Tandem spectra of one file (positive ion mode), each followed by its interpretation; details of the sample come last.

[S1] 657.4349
strong (>30%): 163.1120 [C11H15O+] 267.1231 [C14H19O5+] 323.1860 [C18H27O5+]
medium (5-30%): 59.0497 [C3H7O+] 83.0495 [C5H7O+] 101.0599 [C5H9O2+] 107.0493 [C7H7O+] 149.0599 [C9H9O2+] 161.0811 [C7H13O4+] 219.1752 [C15H23O+] 415.1760 [C23H27O7+] 433.1868 [C23H29O8+] 471.2397 [C27H35O7+] 527.3003 [C31H43O7+]
weak (<5%): 57.0705 71.0494 [C4H7O+] 159.0814 489.2483
-> [M+H]+ of C39H60O8; best candidate, uncertain: CC(C)(C)c1cc(CCC(=O)OCC(CO)(CO)COC(=O)CCc2cc(C(C)(C)C)c(O)c(C(C)(C)C)c2)cc(C(C)(C)C)c1O. Class: Benzene and substituted derivatives. Confidence 0.61. Elutes at 10.3 min.
Chance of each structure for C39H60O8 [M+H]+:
- CC(C)(C)c1cc(CCC(=O)OCC(CO)(CO)COC(=O)CCc2cc(C(C)(C)C)c(O)c(C(C)(C)C)c2)cc(C(C)(C)C)c1O 61%
- CC(C)(C)c1cc(CCC(=O)OCC(C)(COC(=O)CCc2cc(C(C)(C)C)c(O)c(C(C)(C)C)c2)C(O)O)cc(C(C)(C)C)c1O 7%
- not listed 32%

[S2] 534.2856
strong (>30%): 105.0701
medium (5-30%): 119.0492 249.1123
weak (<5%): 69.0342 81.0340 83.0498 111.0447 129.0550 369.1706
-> Candidate ion formulas, none certain: C32H40NO6+ (score 0.80, explains 91%). Under C32H40NO6+: fragments: 249.1123 C14H17O4+, 119.0492 C8H7O+, 105.0701 C8H9+. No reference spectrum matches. Elutes at 10.0 min.

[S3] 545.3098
strong (>30%): 107.0493 [C7H7O+ hydroxybenzyl] 163.1120 [C11H15O+ (*Cc1ccc(O)c(C(C)(C)C)c1)] 267.1230 [C14H19O5+] 323.1855 [C18H27O5+ (*CC(CO)(CO)COC(=O)CCc1ccc(O)c(C(C)(C)C)c1)]
medium (5-30%): 57.0705 [C4H9+ (*C(C)(C)C)] 83.0494 [C5H7O+] 101.0598 [C5H9O2+] 149.0599 [C9H9O2+] 159.0806 [C11H11O+] 161.0815 [C7H13O4+] 415.1749 [C23H27O7+] 471.2383 [C27H35O7+] 527.3008 [C31H43O7+]
weak (<5%): 57.0678 71.0496 [C4H7O+] 205.1221 214.1143 216.0885
-> [M+H]+ of C31H44O8, probably CC(C)(C)c1cc(CCC(=O)OCC(CO)(CO)COC(=O)CCc2ccc(O)c(C(C)(C)C)c2)ccc1O. Class: Benzene and substituted derivatives. Confidence 0.72. Elutes at 10.2 min.
Chance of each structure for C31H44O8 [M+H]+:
- CC(C)(C)c1cc(CCC(=O)OCC(CO)(CO)COC(=O)CCc2ccc(O)c(C(C)(C)C)c2)ccc1O 72%
- not listed 28%

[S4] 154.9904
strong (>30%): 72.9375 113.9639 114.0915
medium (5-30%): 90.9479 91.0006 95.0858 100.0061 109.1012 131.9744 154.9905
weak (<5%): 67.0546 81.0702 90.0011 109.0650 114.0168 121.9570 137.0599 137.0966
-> Likely iron adduct ion: FeC4H7N2O+. Confidence 0.96. Elutes at 9.7 min.

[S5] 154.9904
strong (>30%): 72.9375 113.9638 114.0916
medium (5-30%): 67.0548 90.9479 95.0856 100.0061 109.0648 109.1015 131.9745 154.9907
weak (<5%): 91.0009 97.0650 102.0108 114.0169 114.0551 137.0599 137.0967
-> Likely iron adduct ion: FeC4H7N2O+. Confidence 0.96. Elutes at 10.0 min.

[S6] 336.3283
strong (>30%): 57.0705 [C4H9+] 67.0547 [C5H7+] 69.0703 [C5H9+] 71.0860 [C5H11+] 81.0702 [C6H9+] 83.0857 [C6H11+] 85.1014 [C6H13+] 89.0598 95.0856 [C7H11+] 97.1013 [C7H13+] 109.1013 [C8H13+] 123.1166 [C9H15+] 151.0967 301.2896 [C22H37+] 319.3016 336.3274 [C22H42NO+ precursor]
medium (5-30%): 55.0550 [C4H7+] 121.1016 [C9H13+]
-> Ion formula probably C22H42NO+. Confidence 0.87. Elutes at 9.7 min.

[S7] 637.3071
strong (>30%): 57.0705 [C4H9+] 83.0494 [C5H7O+] 147.1168 [C11H15+] 337.0243 [C11H15O8P2+] 393.0869 [C15H23O8P2+] 525.1781 581.2437 [C29H43O8P2+]
medium (5-30%): 83.0860 [C6H11+] 91.8925 159.0813 [C11H11O+] 184.0744 239.0472 [C11H12O4P+] 310.2823 376.0669 381.2991 463.3036 469.1158 637.3024 [C33H51O8P2+ precursor]
-> [M+H]+ of C33H50O8P2; best candidate, uncertain: CC(C)(C)c1ccc(OP2(=O)OCC3(CO2)COP(=O)(Oc2ccc(C(C)(C)C)cc2C(C)(C)C)OC3)c(C(C)(C)C)c1. Confidence 0.64. Elutes at 10.3 min.
Chance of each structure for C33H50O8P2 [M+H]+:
- CC(C)(C)c1ccc(OP2(=O)OCC3(CO2)COP(=O)(Oc2ccc(C(C)(C)C)cc2C(C)(C)C)OC3)c(C(C)(C)C)c1 64%
- not listed 36%

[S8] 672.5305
strong (>30%): 89.0599 [C4H9O2+] 133.0862 [C6H13O3+]
medium (5-30%): 57.0704 [C4H9+] 71.0859 [C5H11+] 73.0652 [C4H9O+] 83.0858 [C6H11+] 85.1015 [C6H13+] 87.0443 [C4H7O2+] 97.1017 [C7H13+] 117.0909 [C6H13O2+] 167.0849 [C13H11+] 177.1126 [C8H17O4+] 223.1553 [C10H23O5+] 285.2804 [C18H37O2+] 342.2714
-> Tentatively CCCCCCCCCCCCCCOCCOCCOCCOCCOCCOCCOCCOCCOCCOCCO or a related isomer (C34H70O11, [M+NH4]+). Class: Organooxygen compounds. Confidence 0.60. Elutes at 10.0 min.
Chance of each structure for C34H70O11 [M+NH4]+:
- CCCCCCCCCCCCCCOCCOCCOCCOCCOCCOCCOCCOCCOCCOCCO 60%
- not listed 40%

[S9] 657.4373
strong (>30%): 163.1120 [C11H15O+] 267.1231 [C14H19O5+] 323.1859 [C18H27O5+]
medium (5-30%): 83.0494 [C5H7O+] 101.0599 [C5H9O2+] 107.0492 [C7H7O+] 149.0600 [C9H9O2+] 161.0811 [C7H13O4+] 219.1747 [C15H23O+] 415.1757 [C23H27O7+] 433.1866 [C23H29O8+] 471.2383 [C27H35O7+] 527.3008 [C31H43O7+]
weak (<5%): 71.0495 [C4H7O+] 159.0805 205.1228 379.2489 489.2498
-> [M+H]+ of C39H60O8; best candidate, uncertain: CC(C)(C)c1cc(CCC(=O)OCC(CO)(CO)COC(=O)CCc2cc(C(C)(C)C)c(O)c(C(C)(C)C)c2)cc(C(C)(C)C)c1O. Class: Benzene and substituted derivatives. Confidence 0.62. Elutes at 10.2 min.
Chance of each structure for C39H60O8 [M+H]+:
- CC(C)(C)c1cc(CCC(=O)OCC(CO)(CO)COC(=O)CCc2cc(C(C)(C)C)c(O)c(C(C)(C)C)c2)cc(C(C)(C)C)c1O 62%
- CC(C)(C)c1cc(CCC(=O)OCC(C)(COC(=O)CCc2cc(C(C)(C)C)c(O)c(C(C)(C)C)c2)C(O)O)cc(C(C)(C)C)c1O 7%
- not listed 31%

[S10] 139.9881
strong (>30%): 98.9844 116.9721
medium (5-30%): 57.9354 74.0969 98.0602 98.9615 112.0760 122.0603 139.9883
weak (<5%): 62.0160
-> Reads as inorganic or metal-containing ion. Confidence 0.80. Elutes at 10.1 min.

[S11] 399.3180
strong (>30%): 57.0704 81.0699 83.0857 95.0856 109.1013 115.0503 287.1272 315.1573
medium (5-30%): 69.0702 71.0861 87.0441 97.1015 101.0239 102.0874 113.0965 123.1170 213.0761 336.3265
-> Formula: undetermined. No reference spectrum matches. Elutes at 9.8 min.

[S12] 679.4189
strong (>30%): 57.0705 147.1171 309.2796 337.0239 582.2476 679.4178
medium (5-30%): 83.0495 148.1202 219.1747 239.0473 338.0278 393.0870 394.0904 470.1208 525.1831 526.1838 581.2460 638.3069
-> Ion formula probably C39H60NaO8+. A better scan would help confirm this. Elutes at 10.3 min.

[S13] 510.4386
strong (>30%): 89.0599 133.0863 255.2325 [C16H31O2+] 510.4396 [C27H60NO7+ precursor]
medium (5-30%): 57.0704 [C4H9+] 66.0263 71.0862 [C5H11+] 73.0473 85.1015 [C6H13+] 91.0578 149.0604 [C9H9O2+] 171.1148 177.1128 283.1769 301.7436 315.2177 458.4230 465.3823
-> C27H60NO7+; most likely C27H56O7 as [M+NH4]+. No structure assigned. Confidence 0.87. Elutes at 9.8 min.
Chance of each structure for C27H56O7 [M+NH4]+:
- CCCCCCCCCCCCCCCOCCOCCOCCOCCOCCOCCO 51%
- not listed 49%

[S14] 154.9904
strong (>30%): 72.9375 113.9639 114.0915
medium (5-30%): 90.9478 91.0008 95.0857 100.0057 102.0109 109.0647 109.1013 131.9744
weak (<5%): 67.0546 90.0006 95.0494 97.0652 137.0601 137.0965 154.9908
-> Likely iron adduct ion: FeC4H7N2O+. Confidence 0.96. Elutes at 9.9 min.

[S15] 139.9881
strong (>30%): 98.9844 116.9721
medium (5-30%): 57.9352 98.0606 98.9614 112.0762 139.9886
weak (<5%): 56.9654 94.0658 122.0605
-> Reads as inorganic or metal-containing ion. Confidence 0.80. Elutes at 9.8 min.

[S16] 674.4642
strong (>30%): 267.1232 [C14H19O5+] 323.1859 [C18H27O5+]
medium (5-30%): 83.0494 [C5H7O+] 101.0600 [C5H9O2+] 107.0492 [C7H7O+ hydroxybenzyl] 149.0598 [C9H9O2+] 163.1120 [C11H15O+] 219.1747 [C15H23O+ (*Cc1cc(C(C)(C)C)c(O)c(C(C)(C)C)c1)] 415.1760 433.1862 [C23H29O8+] 471.2373 489.2478 [C27H37O8+] 527.3007
weak (<5%): 71.0496 161.0813 379.2486 [C22H35O5+] 545.3102
-> [M+NH4]+ of C39H60O8, probably CC(C)(C)c1cc(CCC(=O)OCC(CO)(CO)COC(=O)CCc2cc(C(C)(C)C)c(O)c(C(C)(C)C)c2)cc(C(C)(C)C)c1O. Class: Benzene and substituted derivatives. Confidence 0.77. Elutes at 10.2 min.
Chance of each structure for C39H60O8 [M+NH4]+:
- CC(C)(C)c1cc(CCC(=O)OCC(CO)(CO)COC(=O)CCc2cc(C(C)(C)C)c(O)c(C(C)(C)C)c2)cc(C(C)(C)C)c1O 77%
- not listed 23%

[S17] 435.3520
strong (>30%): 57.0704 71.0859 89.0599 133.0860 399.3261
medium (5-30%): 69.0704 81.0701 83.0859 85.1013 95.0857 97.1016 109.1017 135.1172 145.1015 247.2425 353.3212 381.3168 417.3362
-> Formula: undetermined. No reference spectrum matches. Elutes at 10.0 min.

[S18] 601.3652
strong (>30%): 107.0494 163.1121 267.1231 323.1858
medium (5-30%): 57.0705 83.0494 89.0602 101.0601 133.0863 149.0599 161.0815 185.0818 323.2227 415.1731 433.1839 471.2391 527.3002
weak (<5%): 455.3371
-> Formula: undetermined. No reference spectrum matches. Elutes at 10.2 min.

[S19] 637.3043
strong (>30%): 57.0704 [C4H9+] 83.0495 [C5H7O+] 147.1172 [C11H15+] 337.0240 [C11H15O8P2+] 393.0884 [C15H23O8P2+] 525.1793 [C25H35O8P2+] 581.2449 [C29H43O8P2+]
medium (5-30%): 59.0497 [C3H7O+] 105.8882 169.0470 197.0783 213.1127 [C11H17O4+] 239.0477 [C11H12O4P+] 381.1517 463.3018 469.1169 [C21H27O8P2+] 491.3384 637.3011 [C33H51O8P2+ precursor]
-> [M+H]+ of C33H50O8P2; best candidate, uncertain: CC(C)(C)c1ccc(OP2(=O)OCC3(CO2)COP(=O)(Oc2ccc(C(C)(C)C)cc2C(C)(C)C)OC3)c(C(C)(C)C)c1. Confidence 0.62. Elutes at 10.3 min.
Chance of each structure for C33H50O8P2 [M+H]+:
- CC(C)(C)c1ccc(OP2(=O)OCC3(CO2)COP(=O)(Oc2ccc(C(C)(C)C)cc2C(C)(C)C)OC3)c(C(C)(C)C)c1 62%
- not listed 38%

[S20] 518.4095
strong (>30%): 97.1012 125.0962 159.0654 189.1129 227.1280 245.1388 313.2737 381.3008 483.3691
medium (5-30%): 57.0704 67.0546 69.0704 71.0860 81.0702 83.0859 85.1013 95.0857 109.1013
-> Formula: undetermined. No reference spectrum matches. Elutes at 10.4 min.

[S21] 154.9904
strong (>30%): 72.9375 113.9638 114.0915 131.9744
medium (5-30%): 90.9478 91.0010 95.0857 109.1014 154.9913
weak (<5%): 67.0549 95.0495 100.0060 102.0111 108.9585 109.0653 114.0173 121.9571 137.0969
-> Likely iron adduct ion: FeC4H7N2O+. Confidence 0.96. Elutes at 9.8 min.

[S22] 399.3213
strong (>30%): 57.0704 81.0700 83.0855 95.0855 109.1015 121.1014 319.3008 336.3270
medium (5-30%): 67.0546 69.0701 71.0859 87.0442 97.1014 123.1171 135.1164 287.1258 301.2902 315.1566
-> Candidate ion formulas, none certain: C22H43N2O4+ (score 0.21, explains 82%). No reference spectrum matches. Elutes at 9.8 min.

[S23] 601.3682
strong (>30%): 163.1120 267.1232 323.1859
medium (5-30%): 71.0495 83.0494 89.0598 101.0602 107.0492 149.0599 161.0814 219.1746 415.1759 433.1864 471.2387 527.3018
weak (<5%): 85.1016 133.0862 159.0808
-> Formula: undetermined. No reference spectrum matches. Elutes at 10.2 min.

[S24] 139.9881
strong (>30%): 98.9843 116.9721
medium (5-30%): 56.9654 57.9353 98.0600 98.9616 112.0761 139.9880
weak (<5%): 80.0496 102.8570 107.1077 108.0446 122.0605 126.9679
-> Reads as inorganic or metal-containing ion. Confidence 0.80. Elutes at 9.7 min.

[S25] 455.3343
strong (>30%): 455.3358 [C24H48NaO6+ precursor]
medium (5-30%): 57.0705 [C4H9+] 69.0703 [C5H9+] 71.0861 [C5H11+] 81.0703 [C6H9+] 83.0862 [C6H11+] 95.0860 [C7H11+] 97.1016 [C7H13+] 109.1016 [C8H13+] 125.0968 [C8H13O+] 189.1129 [C9H17O4+] 259.2429 260.2457
weak (<5%): 93.0701 [C7H9+] 111.0812 [C7H11O+] 135.1175 [C10H15+] 227.1277 [C12H19O4+] 371.9604
-> C24H48NaO6+; most likely C24H48O6 as [M+Na]+. No structure assigned. Another ion of the same compound would help confirm this. Confidence 0.75. Elutes at 10.1 min.

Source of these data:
Sample origin: Mus musculus
MS platform: Q Exactive
Study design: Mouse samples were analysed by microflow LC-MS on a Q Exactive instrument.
Preparation in this study: Microflow LC on a Q Exactive.
Method: microflow LC, Q Exactive
Project: 07192021 samples QE data
Repository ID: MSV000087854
